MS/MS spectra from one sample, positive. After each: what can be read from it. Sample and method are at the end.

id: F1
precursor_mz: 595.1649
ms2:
  - [299.0538, 51, "C16H11O6+"]
  - [300.0602, 11, "C16H12O6+•"]
  - [311.0532, 9, "C17H11O6+"]
  - [329.0653, 100, "C17H13O7+"]
  - [330.0701, 19]
  - [339.0893, 7, "C12H19O11+"]
  - [353.0674, 47, "C19H13O7+"]
  - [354.0676, 8]
  - [365.0668, 9]
  - [383.0755, 17, "C20H15O8+"]
  - [395.0766, 32]
  - [396.0797, 7]
  - [413.0891, 31, "C14H21O14+"]
  - [414.0903, 9]
  - [431.0970, 28, "C21H19O10+"]
  - [432.0976, 6]
  - [449.1082, 24, "C21H21O11+"]
  - [450.1124, 6]
Result: The ion is C27H31O15+. This scan alone may not settle the call. Confidence 0.91. Observed at 3.5 min.

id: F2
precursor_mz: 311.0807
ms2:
  - [92.0506, 7]
  - [108.0448, 35, "C6H6NO+"]
  - [110.0623, 2]
  - [127.0520, 3]
  - [141.0518, 8]
  - [154.0613, 10, "C6H8N3O2+"]
  - [155.0696, 8, "C8H11O3+"]
  - [156.0119, 37, "C6H6NO2S+"]
  - [156.0759, 100, "C6H10N3O2+"]
  - [157.0788, 8]
  - [173.0571, 6]
  - [218.0215, 9, "C6H8N3O4S+"]
  - [230.0782, 6]
  - [236.0325, 2]
  - [245.1030, 13, "C12H13N4O2+"]
  - [311.0817, 18, "C12H15N4O4S+ precursor"]
Result: Likely Sulfadimethoxine, COc1cc(NS(=O)(=O)c2ccc(N)cc2)nc(OC)n1 (C12H14N4O4S, [M+H]+). Confidence 0.79. Observed at 4.3 min.
Ranked candidates for C12H14N4O4S [M+H]+: Sulfadimethoxine, COc1cc(NS(=O)(=O)c2ccc(N)cc2)nc(OC)n1 0.79 | sulphamoprine, COc1cc(OC)nc(NS(=O)(=O)c2ccc(N)cc2)n1 0.09 | Sulfadoxine, COc1ncnc(NS(=O)(=O)c2ccc(N)cc2)c1OC 0.05 | not listed 0.07

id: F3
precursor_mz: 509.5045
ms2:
  - [226.2174, 7, "C14H28NO+"]
  - [253.2642, 9, "C16H33N2+"]
  - [254.2484, 100, "C16H32NO+"]
  - [255.2538, 12]
  - [271.2756, 21, "C16H35N2O+"]
  - [281.2916, 12]
  - [282.2796, 97, "C18H36NO+"]
  - [283.2828, 32]
  - [299.3042, 8, "C18H39N2O+"]
  - [300.3073, 4]
  - [310.3114, 19, "C20H40NO+"]
  - [311.3188, 6]
  - [509.5030, 4, "C32H65N2O2+ precursor"]
Result: Tentatively N-[2-(tetradecanoylamino)ethyl]hexadecanamide, CCCCCCCCCCCCCCCC(=O)NCCNC(=O)CCCCCCCCCCCCC or a related isomer (C32H64N2O2, [M+H]+). Confidence 0.50. Observed at 11.1 min.
Ranked candidates for C32H64N2O2 [M+H]+: N-[2-(tetradecanoylamino)ethyl]hexadecanamide, CCCCCCCCCCCCCCCC(=O)NCCNC(=O)CCCCCCCCCCCCC 0.50 | not listed 0.50

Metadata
Species: Camellia sinensis
MS platform: maXis
Study design: Untargeted LC-MS/MS metabolomics of commercial tea products (green, black, white, oolong, pu'er, matcha), comparing tea brewed in hot water for different times with ethanol-extracted dry tea leaves. Designed as a food metabolomics class project.
Brand: Higghing &
Time: 4 minutes brewing
Method: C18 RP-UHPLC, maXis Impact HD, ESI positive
Material: brewed tea beverage
Strain: Green tea
Extract: ethanol-water (9:1)
Study: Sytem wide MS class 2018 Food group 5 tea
